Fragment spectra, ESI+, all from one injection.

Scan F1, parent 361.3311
{89.0429, 36},
{89.0584, 233},
{97.0998, 78} = C7H13+,
{99.1151, 37},
{103.0776, 45},
{107.0689, 44} = C4H11O3+,
{133.0878, 286},
{151.0960, 1000} = C6H15O4+,
{152.0996, 71},
{255.2709, 39},
{299.2873, 41},
{359.2593, 46},
{359.3042, 37},
{361.3311, 391} = C21H45O4+ (precursor)
Which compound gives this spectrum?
Tentatively 2-[2-(2-pentadecoxyethoxy)ethoxy]ethanol, CCCCCCCCCCCCCCCOCCOCCOCCO or a related isomer (C21H44O4, [M+H]+). This scan alone may not settle the call. Estimated probability 0.62. tR 465 s.
Ranked candidates for C21H44O4 [M+H]+: 2-[2-(2-pentadecoxyethoxy)ethoxy]ethanol, CCCCCCCCCCCCCCCOCCOCCOCCO 0.62 | 1-[2-[2-(2-pentoxyethoxy)ethoxy]ethoxy]decane, CCCCCCCCCCOCCOCCOCCOCCCCC 0.03 | none of these 0.35

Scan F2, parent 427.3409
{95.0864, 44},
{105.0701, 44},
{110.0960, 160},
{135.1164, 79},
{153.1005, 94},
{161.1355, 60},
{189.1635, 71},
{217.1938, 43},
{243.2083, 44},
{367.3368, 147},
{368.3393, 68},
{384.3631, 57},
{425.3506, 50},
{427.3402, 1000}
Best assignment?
Best ion formula, uncertain: C23H48NaO5+. Another ion of the same compound would help confirm this. tR 466 s.

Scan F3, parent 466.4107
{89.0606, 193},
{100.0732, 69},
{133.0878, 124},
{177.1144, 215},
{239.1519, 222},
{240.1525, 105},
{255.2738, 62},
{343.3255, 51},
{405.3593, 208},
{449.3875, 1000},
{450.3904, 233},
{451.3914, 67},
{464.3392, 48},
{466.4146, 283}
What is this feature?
Best ion formula, uncertain: C25H56NO6+. Another ion of the same compound would help confirm this. tR 464 s.

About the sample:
Sample origin: Homo sapiens
Instrument: maXis
Preparation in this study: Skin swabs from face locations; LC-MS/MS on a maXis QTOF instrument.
This injection: treatment: Colgate facial cleanser; material: facial skin swab; time: day 14, 0 hours after use
Project: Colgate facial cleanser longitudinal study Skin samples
